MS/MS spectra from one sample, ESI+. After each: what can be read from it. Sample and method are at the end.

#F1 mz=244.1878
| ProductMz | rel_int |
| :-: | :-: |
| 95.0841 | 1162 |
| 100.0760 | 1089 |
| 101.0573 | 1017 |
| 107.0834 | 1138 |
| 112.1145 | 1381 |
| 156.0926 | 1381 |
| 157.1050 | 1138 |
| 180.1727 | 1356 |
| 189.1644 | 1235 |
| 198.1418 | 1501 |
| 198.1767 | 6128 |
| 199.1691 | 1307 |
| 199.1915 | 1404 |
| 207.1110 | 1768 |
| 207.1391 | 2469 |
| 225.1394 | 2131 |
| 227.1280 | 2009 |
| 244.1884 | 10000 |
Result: Ion formula C13H26NO3+; adduct and structure open. A better scan would help confirm this. Much of the strong signal is not assigned to this ion. Observed at 3.0 min.

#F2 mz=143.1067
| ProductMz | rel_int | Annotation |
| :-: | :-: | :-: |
| 97.0822 | 2015 |  |
| 97.0948 | 1613 |  |
| 101.0904 | 822 |  |
| 107.0882 | 1008 |  |
| 125.0955 | 10000 | C8H13O+ loss of H2O |
| 126.1011 | 1752 |  |
| 139.0062 | 543 |  |
| 143.1075 | 5410 | precursor |
Result: Ion C8H15O2+, likely [M+H]+ of C8H14O2; structure open. A better scan would help confirm this. Confidence 0.90. Observed at 3.3 min.

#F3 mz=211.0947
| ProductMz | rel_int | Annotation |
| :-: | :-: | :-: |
| 99.0416 | 572 |  |
| 105.0334 | 5864 | C7H5O+ benzoyl |
| 106.0412 | 1136 |  |
| 109.1073 | 693 |  |
| 136.0835 | 355 |  |
| 148.9884 | 532 |  |
| 149.0609 | 10000 | C9H9O2+ (*CCOC(=O)c1ccccc1) |
| 150.0674 | 1934 |  |
| 153.0945 | 371 |  |
| 165.1277 | 459 |  |
| 167.0571 | 403 |  |
| 178.0550 | 387 |  |
| 178.9882 | 355 |  |
| 192.1352 | 403 |  |
| 193.0832 | 620 |  |
| 194.1254 | 387 |  |
| 195.1198 | 427 |  |
| 211.0950 | 6001 | precursor |
Result: Likely 2-(2-Hydroxyethoxy)ethyl benzoate, O=C(OCCOCCO)c1ccccc1 (C11H14O4, [M+H]+). A better scan would help confirm this. Confidence 0.76. Observed at 3.2 min.
Candidates for C11H14O4 [M+H]+, with the chance of each: 2-(2-Hydroxyethoxy)ethyl benzoate, O=C(OCCOCCO)c1ccccc1: 0.76; none of these: 0.24

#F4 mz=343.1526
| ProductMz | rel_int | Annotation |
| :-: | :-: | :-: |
| 81.0346 | 347 |  |
| 101.0223 | 390 |  |
| 101.0993 | 569 |  |
| 105.0031 | 450 |  |
| 105.0339 | 3123 | C7H5O+ |
| 106.0381 | 504 |  |
| 113.0640 | 406 |  |
| 128.1011 | 336 |  |
| 131.0824 | 347 |  |
| 163.0760 | 10000 | C10H11O2+ |
| 164.0749 | 1637 |  |
| 215.0234 | 369 |  |
| 289.1789 | 374 |  |
| 296.2190 | 439 |  |
| 325.2067 | 580 |  |
| 327.1463 | 390 |  |
| 341.1878 | 786 |  |
| 343.1536 | 656 | precursor |
Result: Tentatively Di(propylene glycol) dibenzoate, CC(COCC(C)OC(=O)c1ccccc1)OC(=O)c1ccccc1 (C20H22O5, [M+H]+). A better scan would help confirm this. Confidence 0.56. Observed at 3.4 min.
Candidates for C20H22O5 [M+H]+, with the chance of each: Di(propylene glycol) dibenzoate, CC(COCC(C)OC(=O)c1ccccc1)OC(=O)c1ccccc1: 0.56; 2-(2-benzoyloxypropoxy)propyl benzoate, CC(COC(=O)c1ccccc1)OCC(C)OC(=O)c1ccccc1: 0.04; none of these: 0.40

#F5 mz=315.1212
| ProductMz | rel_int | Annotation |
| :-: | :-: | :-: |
| 105.0336 | 1027 | C7H5O+ benzoyl |
| 133.0710 | 257 |  |
| 149.0157 | 407 |  |
| 149.0602 | 10000 | C9H9O2+ (*CCOC(=O)c1ccccc1) |
| 150.0623 | 1189 |  |
| 299.1584 | 219 |  |
Result: Likely Diethylene glycol dibenzoate, O=C(OCCOCCOC(=O)c1ccccc1)c1ccccc1 (C18H18O5, [M+H]+). A better scan would help confirm this. Confidence 0.87. Observed at 3.4 min.
Candidates for C18H18O5 [M+H]+, with the chance of each: Diethylene glycol dibenzoate, O=C(OCCOCCOC(=O)c1ccccc1)c1ccccc1: 0.87; none of these: 0.13

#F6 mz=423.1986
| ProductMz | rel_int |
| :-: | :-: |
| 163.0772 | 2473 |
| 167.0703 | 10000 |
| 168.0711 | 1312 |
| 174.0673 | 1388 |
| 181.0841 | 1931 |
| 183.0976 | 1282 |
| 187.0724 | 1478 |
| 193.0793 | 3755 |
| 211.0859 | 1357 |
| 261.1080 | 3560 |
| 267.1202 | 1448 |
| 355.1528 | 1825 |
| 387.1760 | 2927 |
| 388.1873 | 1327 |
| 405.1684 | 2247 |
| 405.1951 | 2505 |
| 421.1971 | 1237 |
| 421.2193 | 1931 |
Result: Tentative composition C22H31O8+. Another ion of the same compound would help confirm this. Observed at 3.0 min.

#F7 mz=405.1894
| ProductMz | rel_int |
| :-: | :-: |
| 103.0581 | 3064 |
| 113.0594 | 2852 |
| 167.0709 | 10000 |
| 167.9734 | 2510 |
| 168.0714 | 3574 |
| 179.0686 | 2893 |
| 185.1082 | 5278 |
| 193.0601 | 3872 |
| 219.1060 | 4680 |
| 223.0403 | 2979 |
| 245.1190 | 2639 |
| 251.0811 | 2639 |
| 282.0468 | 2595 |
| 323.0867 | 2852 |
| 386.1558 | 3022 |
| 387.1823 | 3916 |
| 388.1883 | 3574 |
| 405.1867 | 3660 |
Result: Ion formula C22H29O7+; adduct and structure open. A better scan would help confirm this. Much of the strong signal is not assigned to this ion. Observed at 3.0 min.

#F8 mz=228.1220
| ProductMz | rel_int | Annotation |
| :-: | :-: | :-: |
| 105.0330 | 4744 | C7H5O+ benzoyl |
| 127.1092 | 282 |  |
| 141.8664 | 215 |  |
| 149.0595 | 10000 | C9H9O2+ (*CCOC(=O)c1ccccc1) |
| 150.0624 | 1038 |  |
| 151.1144 | 338 |  |
| 163.0291 | 253 |  |
| 178.0314 | 222 |  |
| 178.9993 | 394 |  |
| 181.0314 | 310 |  |
| 197.0121 | 464 |  |
| 207.0358 | 267 |  |
| 209.0787 | 310 |  |
| 209.1461 | 429 |  |
| 211.0952 | 5488 | C11H15O4+ loss of NH3 |
| 212.0991 | 912 |  |
| 214.9980 | 285 |  |
| 215.0216 | 377 |  |
Result: Likely 2-(2-Hydroxyethoxy)ethyl benzoate, O=C(OCCOCCO)c1ccccc1 (C11H14O4, [M+NH4]+). Likely class: Benzene and substituted derivatives. Confidence 0.74. Observed at 3.3 min.
Candidates for C11H14O4 [M+NH4]+, with the chance of each: 2-(2-Hydroxyethoxy)ethyl benzoate, O=C(OCCOCCO)c1ccccc1: 0.74; none of these: 0.26

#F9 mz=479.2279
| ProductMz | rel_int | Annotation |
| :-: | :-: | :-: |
| 107.0495 | 10000 | C7H7O+ |
| 133.0662 | 3545 | C9H9O+ |
| 147.0829 | 1829 |  |
| 175.0728 | 2854 |  |
| 187.1115 | 4590 | C13H15O+ |
| 233.0740 | 2482 |  |
| 263.0851 | 2164 | C21H11+ |
| 267.1202 | 4087 | C14H19O5+ |
| 267.1593 | 2725 | C15H23O4+ |
| 268.1520 | 1810 |  |
| 281.0970 | 2257 |  |
| 281.1556 | 8901 | C19H21O2+ |
| 282.1458 | 1921 |  |
| 283.1517 | 2220 | C15H23O5+ |
| 299.1621 | 2313 | C19H23O3+ |
| 307.1571 | 1847 | C17H23O5+ |
| 317.1781 | 3003 | C19H25O4+ |
| 323.1559 | 1885 |  |
Result: Ion C25H35O9+, likely [M+H]+ of C25H34O9; structure open. Confidence 0.74. Observed at 3.2 min.
Candidates for C25H34O9 [M+H]+, with the chance of each: OCC1OC(OC(CCc2ccc(O)cc2)CC(O)CCc2ccc(O)cc2)C(O)C(O)C1O: 0.38; OCC1OC(OC(CCc2ccc(O)cc2)C(O)CCCc2ccc(O)cc2)C(O)C(O)C1O: 0.07; none of these: 0.55

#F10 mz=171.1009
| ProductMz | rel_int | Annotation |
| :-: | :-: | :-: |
| 77.0135 | 861 |  |
| 87.0463 | 596 |  |
| 91.0571 | 1060 |  |
| 97.1015 | 10000 | C7H13+ loss of C2H2O3 |
| 98.1085 | 2009 |  |
| 101.0651 | 795 |  |
| 107.0885 | 3091 |  |
| 109.0994 | 729 |  |
| 125.0279 | 640 |  |
| 125.0957 | 9878 | C8H13O+ loss of CH2O2 |
| 126.0960 | 1192 |  |
| 135.0823 | 1611 | C9H11O+ loss of 2 H2O |
| 136.0887 | 618 |  |
| 143.1089 | 1060 |  |
| 153.0610 | 596 |  |
| 153.0925 | 2869 | C9H13O2+ loss of H2O |
| 154.0821 | 828 |  |
| 171.1015 | 1876 | precursor |
Result: Ion C9H15O3+, likely [M+H]+ of C9H14O3; structure open. A better scan would help confirm this. Confidence 0.76. Observed at 3.1 min.

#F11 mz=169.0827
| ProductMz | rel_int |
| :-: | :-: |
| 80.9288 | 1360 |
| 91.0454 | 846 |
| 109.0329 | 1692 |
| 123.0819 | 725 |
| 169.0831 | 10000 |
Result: Tentative composition C7H14NaO3+. A better scan would help confirm this. Observed at 3.0 min.

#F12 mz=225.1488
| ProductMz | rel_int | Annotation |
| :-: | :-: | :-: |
| 97.9847 | 560 |  |
| 99.0426 | 1111 | C5H7O2+ |
| 109.0899 | 504 |  |
| 119.0508 | 551 | C8H7O+ |
| 137.0655 | 695 |  |
| 137.0986 | 1383 |  |
| 149.0976 | 663 | C10H13O+ loss of C3H8O2 |
| 165.1224 | 623 |  |
| 183.1068 | 496 |  |
| 189.1189 | 695 |  |
| 191.1457 | 775 |  |
| 207.0520 | 511 |  |
| 207.1397 | 5771 | C13H19O2+ loss of H2O |
| 208.1485 | 1575 |  |
| 209.0924 | 456 |  |
| 209.1125 | 583 |  |
| 209.1626 | 767 |  |
| 225.1508 | 10000 | precursor |
Result: Tentative composition C13H21O3+. Confidence 0.57. Observed at 3.1 min.
Candidates for C13H20O3 [M+H]+, with the chance of each: Annuionone A, CC(=O)CCC1C2(C)COC1(C)CC(=O)C2: 0.07; 2-acetyl-5-pentylcyclohexane-1,3-dione, CCCCCC1CC(=O)C(C(C)=O)C(=O)C1: 0.03; none of these: 0.90

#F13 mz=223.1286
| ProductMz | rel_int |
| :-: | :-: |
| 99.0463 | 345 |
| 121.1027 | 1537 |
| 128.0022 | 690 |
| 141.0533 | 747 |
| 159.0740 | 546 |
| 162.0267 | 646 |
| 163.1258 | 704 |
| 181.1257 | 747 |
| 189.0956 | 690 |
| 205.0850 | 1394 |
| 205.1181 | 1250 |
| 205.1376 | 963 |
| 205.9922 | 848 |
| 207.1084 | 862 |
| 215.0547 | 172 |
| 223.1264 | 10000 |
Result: Losses from the precursor: H2O to 205.1181. Low-mass fragments fit 121.1027 C9H13+. Observed at 3.0 min.

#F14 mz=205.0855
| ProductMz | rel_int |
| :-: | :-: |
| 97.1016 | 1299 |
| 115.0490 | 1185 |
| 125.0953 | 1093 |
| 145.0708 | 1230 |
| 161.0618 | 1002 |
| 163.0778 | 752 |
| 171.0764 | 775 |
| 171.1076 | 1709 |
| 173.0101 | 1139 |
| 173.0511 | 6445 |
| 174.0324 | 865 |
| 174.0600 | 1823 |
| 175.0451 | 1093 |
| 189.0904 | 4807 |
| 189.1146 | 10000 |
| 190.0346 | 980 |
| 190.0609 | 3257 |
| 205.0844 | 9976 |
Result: Ion formula C12H13O3+; adduct and structure open. A better scan would help confirm this. Much of the strong signal is not assigned to this ion. Observed at 3.1 min.

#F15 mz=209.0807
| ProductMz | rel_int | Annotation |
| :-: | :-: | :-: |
| 95.1024 | 301 |  |
| 97.0997 | 372 |  |
| 107.0900 | 344 |  |
| 125.0976 | 424 | C8H13O+ loss of C3O3 |
| 131.0515 | 330 |  |
| 145.0303 | 928 |  |
| 147.0486 | 306 |  |
| 149.0590 | 805 | C9H9O2+ loss of C2H4O2 |
| 150.0959 | 551 |  |
| 165.0366 | 301 |  |
| 177.0538 | 3965 | C10H9O3+ loss of CH4O |
| 178.0566 | 471 |  |
| 181.0839 | 730 |  |
| 191.0720 | 1450 | C11H11O3+ loss of H2O |
| 191.1407 | 433 |  |
| 193.1588 | 457 |  |
| 194.0441 | 508 |  |
| 209.0795 | 10000 | precursor |
Result: Ion C11H13O4+, likely [M+H]+ of C11H12O4; structure open. Confidence 0.90. Observed at 3.1 min.
Candidates for C11H12O4 [M+H]+, with the chance of each: Methyl ferulate, COC(=O)C=Cc1ccc(O)c(OC)c1: 0.32; Sinapaldehyde, COc1cc(C=CC=O)cc(OC)c1O: 0.08; none of these: 0.60

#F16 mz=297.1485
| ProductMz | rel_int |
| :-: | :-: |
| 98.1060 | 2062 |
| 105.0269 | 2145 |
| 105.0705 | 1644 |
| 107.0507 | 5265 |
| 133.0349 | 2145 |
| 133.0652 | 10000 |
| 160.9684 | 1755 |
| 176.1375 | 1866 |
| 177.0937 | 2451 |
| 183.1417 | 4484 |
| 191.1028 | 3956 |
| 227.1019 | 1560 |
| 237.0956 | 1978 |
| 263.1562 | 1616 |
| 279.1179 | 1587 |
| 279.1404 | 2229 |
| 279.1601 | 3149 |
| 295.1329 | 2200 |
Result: Tentative composition C19H21O3+. Much of the strong signal is not assigned to this ion. Observed at 3.2 min.

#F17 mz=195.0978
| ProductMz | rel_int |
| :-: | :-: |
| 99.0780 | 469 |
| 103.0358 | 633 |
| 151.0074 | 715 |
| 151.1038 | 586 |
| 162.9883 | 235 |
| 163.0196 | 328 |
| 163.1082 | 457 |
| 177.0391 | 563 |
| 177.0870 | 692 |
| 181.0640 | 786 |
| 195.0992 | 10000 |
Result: Tentative composition C9H16NaO3+. A better scan would help confirm this. Observed at 3.0 min.

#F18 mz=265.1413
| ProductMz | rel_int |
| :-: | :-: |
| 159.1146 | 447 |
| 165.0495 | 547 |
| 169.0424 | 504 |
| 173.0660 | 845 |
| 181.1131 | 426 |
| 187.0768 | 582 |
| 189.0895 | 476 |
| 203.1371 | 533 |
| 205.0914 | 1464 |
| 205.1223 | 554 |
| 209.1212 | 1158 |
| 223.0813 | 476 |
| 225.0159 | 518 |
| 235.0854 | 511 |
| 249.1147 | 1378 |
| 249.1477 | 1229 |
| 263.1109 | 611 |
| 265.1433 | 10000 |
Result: Tentative composition C15H21O4+. A better scan would help confirm this. Observed at 3.2 min.

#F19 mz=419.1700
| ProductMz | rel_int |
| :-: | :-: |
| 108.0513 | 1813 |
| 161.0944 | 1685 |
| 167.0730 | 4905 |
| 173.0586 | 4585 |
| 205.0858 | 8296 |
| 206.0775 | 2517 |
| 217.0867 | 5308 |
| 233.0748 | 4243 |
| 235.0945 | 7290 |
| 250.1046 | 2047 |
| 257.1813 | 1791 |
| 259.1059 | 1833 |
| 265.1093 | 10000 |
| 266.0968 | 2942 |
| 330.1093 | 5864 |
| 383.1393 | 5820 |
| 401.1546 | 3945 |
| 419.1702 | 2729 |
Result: Tentatively syringaresinol, COc1cc(C2OCC3C(c4cc(OC)c(O)c(OC)c4)OCC23)cc(OC)c1O (C22H26O8, [M+H]+). Observed at 3.1 min.

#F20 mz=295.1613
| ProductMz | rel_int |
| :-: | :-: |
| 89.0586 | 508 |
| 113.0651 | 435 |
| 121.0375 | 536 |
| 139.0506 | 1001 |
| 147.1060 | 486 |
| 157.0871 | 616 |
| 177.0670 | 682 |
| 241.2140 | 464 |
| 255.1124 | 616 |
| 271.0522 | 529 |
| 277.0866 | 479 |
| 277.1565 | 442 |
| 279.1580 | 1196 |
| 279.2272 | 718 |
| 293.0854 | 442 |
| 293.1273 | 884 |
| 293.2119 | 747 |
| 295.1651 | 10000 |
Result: Low-mass fragments fit 89.0586 C4H9O2+. Often a marker: 89.0586 (polyethylene glycol unit); isomers are possible. Observed at 3.0 min.

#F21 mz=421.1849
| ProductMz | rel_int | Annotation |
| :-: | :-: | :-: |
| 105.0360 | 1617 |  |
| 133.0856 | 383 |  |
| 149.0100 | 409 |  |
| 149.0594 | 6309 | C9H9O2+ |
| 150.0657 | 897 |  |
| 174.0586 | 546 |  |
| 180.9838 | 916 |  |
| 187.0763 | 624 | C12H11O2+ |
| 205.0873 | 481 | C12H13O3+ |
| 211.0962 | 10000 | C11H15O4+ |
| 229.0381 | 520 |  |
| 233.0818 | 1508 | C13H13O4+ |
| 234.0839 | 396 |  |
| 235.0045 | 435 |  |
| 247.0878 | 721 |  |
| 313.1310 | 396 |  |
| 365.2415 | 409 |  |
| 419.1663 | 487 |  |
Result: Tentatively 2-(2-Hydroxyethoxy)ethyl benzoate, O=C(OCCOCCO)c1ccccc1 (C11H14O4, [2M+H]+). Another ion of the same compound would help confirm this. Confidence 0.70. Observed at 3.3 min.

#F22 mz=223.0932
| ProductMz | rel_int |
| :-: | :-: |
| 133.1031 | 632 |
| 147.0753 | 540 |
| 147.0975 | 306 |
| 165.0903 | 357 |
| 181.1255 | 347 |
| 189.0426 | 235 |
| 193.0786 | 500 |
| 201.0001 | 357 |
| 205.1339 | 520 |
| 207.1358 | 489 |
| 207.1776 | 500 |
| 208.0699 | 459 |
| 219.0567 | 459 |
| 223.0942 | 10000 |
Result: Tentative composition C12H15O4+. A better scan would help confirm this. Observed at 3.4 min.

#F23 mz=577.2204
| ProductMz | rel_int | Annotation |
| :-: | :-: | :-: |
| 233.0654 | 828 |  |
| 261.1093 | 2556 | C13H18NaO4+ |
| 262.1081 | 756 |  |
| 263.0698 | 1035 |  |
| 263.1242 | 936 | C13H20NaO4+ |
| 265.1050 | 1179 |  |
| 265.1382 | 2888 |  |
| 267.1511 | 909 |  |
| 283.0503 | 828 |  |
| 307.1538 | 1431 |  |
| 335.1488 | 828 |  |
| 337.1028 | 10000 | C18H18NaO5+ |
| 338.1016 | 1486 |  |
| 351.1158 | 864 |  |
| 365.1328 | 8218 | C20H22NaO5+ |
| 366.1245 | 1278 |  |
| 575.1584 | 972 |  |
| 575.2079 | 1062 |  |
Result: Tentative composition C27H38NaO12+. Another ion of the same compound would help confirm this. Confidence 0.65. Observed at 3.1 min.

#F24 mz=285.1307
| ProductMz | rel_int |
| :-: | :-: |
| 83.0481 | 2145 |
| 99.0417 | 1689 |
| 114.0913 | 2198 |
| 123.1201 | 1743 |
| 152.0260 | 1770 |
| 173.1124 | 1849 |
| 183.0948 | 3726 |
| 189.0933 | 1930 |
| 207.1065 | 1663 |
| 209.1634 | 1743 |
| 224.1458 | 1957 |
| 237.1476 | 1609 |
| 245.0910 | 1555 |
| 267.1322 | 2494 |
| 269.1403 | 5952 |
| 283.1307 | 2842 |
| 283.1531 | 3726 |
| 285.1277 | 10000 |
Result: Ion formula C12H22NaO6+; adduct and structure open. Another ion of the same compound would help confirm this. Much of the strong signal is not assigned to this ion. Observed at 3.1 min.

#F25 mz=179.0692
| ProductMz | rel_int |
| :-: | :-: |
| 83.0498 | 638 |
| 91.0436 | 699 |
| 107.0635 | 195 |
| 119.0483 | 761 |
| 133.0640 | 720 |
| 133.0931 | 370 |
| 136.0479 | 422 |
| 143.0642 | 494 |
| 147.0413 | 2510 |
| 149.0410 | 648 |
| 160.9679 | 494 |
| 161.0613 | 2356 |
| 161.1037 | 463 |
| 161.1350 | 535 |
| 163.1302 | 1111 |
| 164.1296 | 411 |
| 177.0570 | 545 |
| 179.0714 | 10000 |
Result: Ion C10H11O3+, likely [M+H]+ of C10H10O3; structure open. Observed at 3.0 min.

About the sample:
Species: Homo sapiens
Acquired on: maXis
Clinical group: deceased
Material: skin swab
Method: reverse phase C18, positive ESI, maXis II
Extract: 80% methanol
Treatment: decomposition of donor body outdoors
Title: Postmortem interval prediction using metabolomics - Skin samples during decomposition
